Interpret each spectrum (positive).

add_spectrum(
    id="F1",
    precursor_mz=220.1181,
    peak_list=[(203.102, 8), (177.044, 9), (148.057, 8), (142.091, 11), (122.060, 32, "C7H8NO+ loss of C2H10O4"), (110.036, 12), (105.104, 14), (104.108, 100, "C5H14NO+"), (104.087, 15), (98.023, 9, "C4H4NO2+")]
)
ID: Tentatively pantothenic acid, CC(C)(CO)C(O)C(=O)NCCC(=O)O (C9H17NO5, [M+H]+). This scan alone may not settle the call. Estimated probability 0.54. It comes off at 31 s.
Chance of each structure for C9H17NO5 [M+H]+: pantothenic acid, CC(C)(CO)C(O)C(=O)NCCC(=O)O: 0.54 | none of these: 0.46

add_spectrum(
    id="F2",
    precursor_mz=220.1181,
    peak_list=[(202.103, 15), (184.097, 14, "C9H14NO3+ loss of 2 H2O"), (175.091, 8), (160.114, 8), (142.092, 9), (124.075, 21, "C7H10NO+ loss of C2H8O4"), (123.054, 10), (122.059, 15, "C7H8NO+ loss of C2H10O4"), (110.077, 8), (104.107, 100, "C5H14NO+")]
)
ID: Tentatively pantothenic acid, CC(C)(CO)C(O)C(=O)NCCC(=O)O (C9H17NO5, [M+H]+). Estimated probability 0.58. It comes off at 32 s.
Chance of each structure for C9H17NO5 [M+H]+: pantothenic acid, CC(C)(CO)C(O)C(=O)NCCC(=O)O: 0.58 | none of these: 0.42

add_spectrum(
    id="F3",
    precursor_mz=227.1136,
    peak_list=[(210.066, 7), (179.113, 5), (157.082, 5), (156.076, 21, "C6H10N3O2+ loss of C3H5NO"), (151.051, 5, "C7H7N2O2+ loss of C2H8N2O"), (146.075, 5), (122.071, 10, "C6H8N3+"), (122.052, 9), (110.072, 100), (110.047, 6)]
)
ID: Likely Carnosine, NCCC(=O)NC(Cc1cnc[nH]1)C(=O)O or a close isomer (C9H14N4O3, [M+H]+). Likely class: Peptidomimetics. Estimated probability 0.84. It comes off at 79 s.
Chance of each structure for C9H14N4O3 [M+H]+: Carnosine, NCCC(=O)NC(Cc1cnc[nH]1)C(=O)O: 0.42 | none of these: 0.58

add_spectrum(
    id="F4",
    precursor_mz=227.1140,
    peak_list=[(210.082, 11), (179.123, 5), (164.080, 8), (156.076, 10, "C6H10N3O2+ loss of C3H5NO"), (138.088, 5, "C3H12N3O3+ loss of C6H3N"), (122.069, 13), (111.072, 9), (111.059, 7), (110.071, 100, "C5H8N3+"), (95.058, 6)]
)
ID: Likely Carnosine, NCCC(=O)NC(Cc1cnc[nH]1)C(=O)O or a close isomer (C9H14N4O3, [M+H]+). Likely class: Peptidomimetics. Estimated probability 0.84. It comes off at 81 s.
Chance of each structure for C9H14N4O3 [M+H]+: Carnosine, NCCC(=O)NC(Cc1cnc[nH]1)C(=O)O: 0.41 | none of these: 0.59

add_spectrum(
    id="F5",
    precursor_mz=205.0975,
    peak_list=[(170.057, 21), (146.059, 100, "C9H8NO+ loss of C2H5NO"), (145.080, 13), (144.082, 35, "C10H10N+ loss of CH3NO2"), (143.077, 33), (142.068, 24), (132.082, 13), (118.065, 76, "C8H8N+ loss of C3H5NO2"), (117.067, 22, "C4H9N2O2+ loss of C7H4"), (115.053, 12, "C9H7+ loss of C2H6N2O2")]
)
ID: Tentatively Tryptophan, NC(Cc1c[nH]c2ccccc12)C(=O)O (C11H12N2O2, [M+H]+). This scan alone may not settle the call. Estimated probability 0.54. It comes off at 93 s.
Chance of each structure for C11H12N2O2 [M+H]+: Tryptophan, NC(Cc1c[nH]c2ccccc12)C(=O)O: 0.54 | none of these: 0.46

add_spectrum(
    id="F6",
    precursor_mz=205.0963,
    peak_list=[(188.073, 18), (170.069, 13), (159.088, 21), (147.061, 16), (146.061, 100, "C9H8NO+ loss of C2H5NO"), (144.081, 47, "C10H10N+ loss of CH3NO2"), (143.073, 29), (132.080, 51, "C9H10N+ loss of C2H3NO2"), (118.067, 77), (95.060, 11, "C5H7N2+")]
)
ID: Tentatively Tryptophan, NC(Cc1c[nH]c2ccccc12)C(=O)O (C11H12N2O2, [M+H]+). Likely class: Indoles and derivatives. Estimated probability 0.68. It comes off at 104 s.
Chance of each structure for C11H12N2O2 [M+H]+: Tryptophan, NC(Cc1c[nH]c2ccccc12)C(=O)O: 0.68 | none of these: 0.32

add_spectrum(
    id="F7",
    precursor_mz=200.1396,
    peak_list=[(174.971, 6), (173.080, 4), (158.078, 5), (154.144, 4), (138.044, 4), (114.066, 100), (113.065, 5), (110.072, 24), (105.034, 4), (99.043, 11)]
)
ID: Tentative formulas, best first: C9H18N3O2+, score 0.28. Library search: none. It comes off at 127 s.

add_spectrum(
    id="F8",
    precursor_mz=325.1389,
    peak_list=[(307.131, 7, "C15H19N2O5+ loss of H2O"), (251.046, 6), (233.039, 9), (208.031, 10), (192.084, 17), (191.082, 100, "C10H11N2O2+"), (182.048, 10), (176.949, 7), (173.071, 13, "C10H9N2O+"), (163.083, 6)]
)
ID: Tentative composition C15H21N2O6+. This spectrum alone may not be enough to confirm it. Estimated probability 0.57. It comes off at 165 s.

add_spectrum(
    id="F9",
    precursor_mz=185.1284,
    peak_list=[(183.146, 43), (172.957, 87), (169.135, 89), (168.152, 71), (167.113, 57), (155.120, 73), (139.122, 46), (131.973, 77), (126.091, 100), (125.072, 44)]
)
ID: Tentative composition C9H17N2O2+. Much of the strong signal is not assigned to this ion. It comes off at 199 s.

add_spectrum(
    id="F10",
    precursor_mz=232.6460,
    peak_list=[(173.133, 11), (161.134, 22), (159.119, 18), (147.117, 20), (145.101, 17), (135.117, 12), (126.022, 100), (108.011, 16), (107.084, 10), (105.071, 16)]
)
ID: No confident formula. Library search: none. It comes off at 264 s.

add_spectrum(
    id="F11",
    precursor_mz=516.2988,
    peak_list=[(464.278, 30), (462.265, 58, "C26H40NO4S+ loss of 3 H2O"), (384.298, 30), (383.293, 100), (337.254, 46), (325.251, 58, "C23H33O+"), (213.164, 29, "C16H21+"), (208.064, 24, "C7H14NO4S+"), (199.148, 30, "C15H19+"), (126.021, 27, "C2H8NO3S+")]
)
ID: Tentative composition C26H46NO7S+. Likely class: Steroids and steroid derivatives. Estimated probability 0.61. It comes off at 283 s.

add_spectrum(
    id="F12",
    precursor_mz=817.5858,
    peak_list=[(473.309, 13), (472.305, 40), (472.242, 9), (414.299, 22), (369.236, 11), (368.245, 20), (367.240, 100, "C28H31+"), (366.231, 23), (365.232, 54, "C21H33O5+"), (219.176, 16, "C15H23O+")]
)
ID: Tentative composition C48H81O10+. This scan alone may not settle the call. Estimated probability 0.75. It comes off at 300 s.

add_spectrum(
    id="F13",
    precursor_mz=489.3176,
    peak_list=[(489.317, 99, "C27H46NaO6+ (precursor)"), (472.310, 31), (471.307, 100, "C27H44NaO5+ loss of H2O"), (459.279, 9), (445.328, 14, "C26H46NaO4+ loss of CO2"), (443.314, 11, "C26H44NaO4+ loss of CH2O2"), (428.322, 20), (427.318, 62, "C26H44NaO3+ loss of CH2O3"), (414.306, 7), (413.304, 19)]
)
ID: Likely formula C27H46O6 ([M+Na]+, ion C27H46NaO6+). Estimated probability 0.97. It comes off at 309 s.
Chance of each structure for C27H46O6 [M+Na]+: CC(CCC(O)C(C)C(=O)O)C1CCC2C3C(O)CC4CC(O)CCC4(C)C3CC(O)C12C: 0.07 | CC(CCCC(C)(O)C(=O)O)C1CCC2C3C(O)CC4CC(O)CCC4(C)C3CC(O)C12C: 0.05 | none of these: 0.88

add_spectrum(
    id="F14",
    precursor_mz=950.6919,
    peak_list=[(489.318, 55), (487.302, 31), (485.366, 30), (484.362, 100, "C27H50NO6+"), (482.346, 13), (432.317, 25), (431.313, 85, "C27H43O4+"), (429.298, 11, "C27H41O4+"), (414.305, 25), (413.303, 73, "C27H41O3+")]
)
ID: Likely formula C27H46O6 ([2M+NH4]+, ion C54H96NO12+). Likely class: Steroids and steroid derivatives. This ion alone may not settle the call. Estimated probability 0.85. It comes off at 312 s.

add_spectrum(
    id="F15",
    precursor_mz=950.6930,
    peak_list=[(489.317, 44), (486.371, 5), (485.365, 29), (484.361, 100), (466.295, 5, "C29H40NO4+"), (449.325, 5, "C27H45O5+"), (432.317, 26), (431.314, 87, "C27H43O4+"), (414.307, 22), (413.304, 75, "C27H41O3+")]
)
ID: Likely formula C27H46O6 ([2M+NH4]+, ion C54H96NO12+). Likely class: Steroids and steroid derivatives. This ion alone may not settle the call. Estimated probability 0.87. It comes off at 314 s.

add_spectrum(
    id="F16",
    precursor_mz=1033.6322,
    peak_list=[(482.301, 14), (481.297, 49), (464.291, 8), (463.286, 22), (402.342, 13), (401.341, 42), (384.332, 28), (383.329, 100, "C27H43O+"), (366.323, 14), (365.319, 52, "C27H41+")]
)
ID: Tentative composition C54H97O14S2+. Estimated probability 0.57. It comes off at 317 s.

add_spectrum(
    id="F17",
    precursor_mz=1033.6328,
    peak_list=[(482.300, 32), (481.296, 100), (463.286, 25), (462.268, 11), (402.342, 18), (401.339, 54, "C27H45O2+"), (384.331, 28), (383.329, 97, "C27H43O+"), (366.321, 15), (365.320, 44, "C27H41+")]
)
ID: Tentative composition C54H97O14S2+. Estimated probability 0.57. It comes off at 319 s.

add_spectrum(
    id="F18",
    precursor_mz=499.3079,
    peak_list=[(464.284, 59), (463.287, 100, "C27H43O4S+ loss of 2 H2O"), (383.329, 50), (365.320, 80, "C24H45S+"), (215.179, 27, "C16H23+"), (213.164, 30, "C16H21+"), (201.164, 38, "C15H21+"), (175.149, 26, "C13H19+"), (161.134, 24, "C12H17+"), (159.117, 31, "C12H15+")]
)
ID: Tentative composition C27H47O6S+. Likely class: Steroids and steroid derivatives. Estimated probability 0.76. It comes off at 322 s.

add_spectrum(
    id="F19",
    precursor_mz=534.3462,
    peak_list=[(464.292, 37), (463.287, 100, "C27H43O4S+ loss of H9NO3"), (401.339, 47), (384.337, 21), (383.330, 93, "C24H47OS+"), (366.326, 21), (365.320, 68), (255.211, 25, "C19H27+"), (254.199, 15), (253.197, 13)]
)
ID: Tentative composition C27H52NO7S+. Estimated probability 0.69. It comes off at 327 s.

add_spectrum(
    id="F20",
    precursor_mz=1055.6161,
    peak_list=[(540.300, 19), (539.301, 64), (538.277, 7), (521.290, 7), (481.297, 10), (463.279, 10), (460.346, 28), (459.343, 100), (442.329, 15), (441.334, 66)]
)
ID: Tentative composition C54H96NaO14S2+. Estimated probability 0.65. It comes off at 327 s.

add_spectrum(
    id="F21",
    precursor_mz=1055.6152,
    peak_list=[(541.291, 11), (540.303, 32), (539.297, 66), (538.286, 18), (481.297, 12), (463.285, 20), (460.349, 25), (459.342, 100), (442.324, 16), (441.330, 59, "C27H46NaO3+")]
)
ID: Likely formula C27H48O7S ([2M+Na]+, ion C54H96NaO14S2+). This ion alone may not settle the call. Estimated probability 0.84. It comes off at 329 s.

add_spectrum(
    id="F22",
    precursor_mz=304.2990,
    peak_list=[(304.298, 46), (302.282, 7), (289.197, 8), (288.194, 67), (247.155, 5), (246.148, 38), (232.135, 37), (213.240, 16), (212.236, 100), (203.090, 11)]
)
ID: Tentative composition C21H38N+. Much of the strong signal is not assigned to this ion. It comes off at 338 s.

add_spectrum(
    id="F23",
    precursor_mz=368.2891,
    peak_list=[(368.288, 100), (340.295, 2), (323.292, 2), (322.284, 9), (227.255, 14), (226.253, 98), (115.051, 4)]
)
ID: Tentative formulas, best first: C20H38N3O3+, score 0.85. The first would be C20H37N3O3 as [M+H]+. Assuming C20H38N3O3+: fragments: 322.284 C19H36N3O+, 226.253 C15H32N+. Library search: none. It comes off at 341 s.

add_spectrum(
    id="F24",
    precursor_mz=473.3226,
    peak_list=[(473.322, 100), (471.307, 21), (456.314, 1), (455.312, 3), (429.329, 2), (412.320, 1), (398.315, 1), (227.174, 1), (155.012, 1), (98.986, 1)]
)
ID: Tentative composition C27H46NaO5+. It comes off at 346 s.

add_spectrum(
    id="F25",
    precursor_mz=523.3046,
    peak_list=[(486.265, 6), (444.350, 24), (443.350, 82, "C27H48NaO3+ loss of SO3"), (426.338, 21), (425.337, 100, "C27H46NaO2+ loss of H2O4S"), (354.289, 6), (354.263, 5), (195.002, 15), (184.068, 10), (148.007, 10)]
)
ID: Likely formula C27H48O6S ([M+Na]+, ion C27H48NaO6S+). Estimated probability 0.83. It comes off at 353 s.

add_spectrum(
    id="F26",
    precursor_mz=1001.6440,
    peak_list=[(466.305, 5), (465.300, 18), (464.281, 10), (386.350, 18), (385.343, 66, "C27H45O+"), (368.340, 28), (367.335, 100, "C27H43+"), (330.279, 8), (257.226, 7, "C19H29+"), (203.183, 5, "C12H27S+")]
)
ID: Tentative composition C54H97O12S2+. Estimated probability 0.69. It comes off at 355 s.

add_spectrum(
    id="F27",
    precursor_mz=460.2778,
    peak_list=[(419.250, 6, "C19H41NaO6P+ loss of C2H3N"), (418.238, 23), (417.234, 100, "C19H39NaO6P+ loss of C2H5N"), (399.227, 9, "C19H37NaO5P+ loss of C2H7NO"), (337.274, 10), (195.004, 12), (190.961, 13), (176.993, 72), (145.996, 6), (120.967, 8, "C2H2O4P+")]
)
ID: A weak lead: LPE O-16:1, C21H44NO6P, [M+Na]+. Estimated probability 0.52. It comes off at 361 s.

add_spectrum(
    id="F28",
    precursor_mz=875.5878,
    peak_list=[(480.345, 8), (440.297, 5), (439.299, 24), (438.296, 100), (420.287, 16), (364.262, 7), (284.293, 24, "C18H38NO+"), (267.285, 8), (266.284, 38, "C18H36N+"), (155.010, 7)]
)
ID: Tentative composition C42H89N2O12P2+. Estimated probability 0.58. It comes off at 363 s.

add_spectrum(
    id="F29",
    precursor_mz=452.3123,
    peak_list=[(452.312, 6, "C22H47NO6P+ (precursor)"), (450.286, 3), (449.281, 3), (434.303, 3), (378.273, 5, "C19H41NO4P+ loss of C3H6O2"), (299.311, 4), (298.310, 24, "C19H40NO+"), (281.303, 22), (280.299, 100, "C19H38N+"), (155.011, 5)]
)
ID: A weak lead: LPE O-17:1, C22H46NO6P, [M+H]+. Estimated probability 0.63. It comes off at 371 s.

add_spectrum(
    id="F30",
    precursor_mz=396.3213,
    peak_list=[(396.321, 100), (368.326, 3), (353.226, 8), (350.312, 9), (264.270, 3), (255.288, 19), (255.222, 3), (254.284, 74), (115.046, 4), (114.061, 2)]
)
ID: Tentative formulas, best first: C22H42N3O3+, score 0.25. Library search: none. It comes off at 373 s.

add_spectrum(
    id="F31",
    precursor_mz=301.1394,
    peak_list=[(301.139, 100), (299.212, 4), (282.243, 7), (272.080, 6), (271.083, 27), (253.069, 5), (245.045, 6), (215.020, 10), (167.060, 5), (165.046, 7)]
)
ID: Tentative composition C16H22NaO4+. This scan alone may not settle the call. It comes off at 380 s.

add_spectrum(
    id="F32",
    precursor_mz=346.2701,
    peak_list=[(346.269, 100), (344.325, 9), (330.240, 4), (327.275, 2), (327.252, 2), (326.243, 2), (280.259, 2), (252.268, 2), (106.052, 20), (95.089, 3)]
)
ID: The ion is C20H37NNaO2+. This ion alone may not settle the call. It comes off at 392 s.

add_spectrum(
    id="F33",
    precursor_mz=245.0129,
    peak_list=[(192.962, 7), (190.970, 14), (175.961, 8), (175.940, 3), (174.952, 61), (173.960, 10), (173.926, 4), (172.957, 100, "C7H3Cl2O+ loss of C4H8O"), (146.970, 3), (110.984, 4)]
)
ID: Tentative composition C11H11Cl2O2+. Estimated probability 0.62. It comes off at 427 s.

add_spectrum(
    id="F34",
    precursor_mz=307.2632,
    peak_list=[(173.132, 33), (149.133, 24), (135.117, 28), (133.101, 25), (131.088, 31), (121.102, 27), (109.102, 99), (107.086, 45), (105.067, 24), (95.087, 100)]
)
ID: The ion is C20H35O2+. Much of the strong signal is not assigned to this ion. It comes off at 446 s.

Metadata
Source given for the study: animalia
MS platform: maXis
Preparation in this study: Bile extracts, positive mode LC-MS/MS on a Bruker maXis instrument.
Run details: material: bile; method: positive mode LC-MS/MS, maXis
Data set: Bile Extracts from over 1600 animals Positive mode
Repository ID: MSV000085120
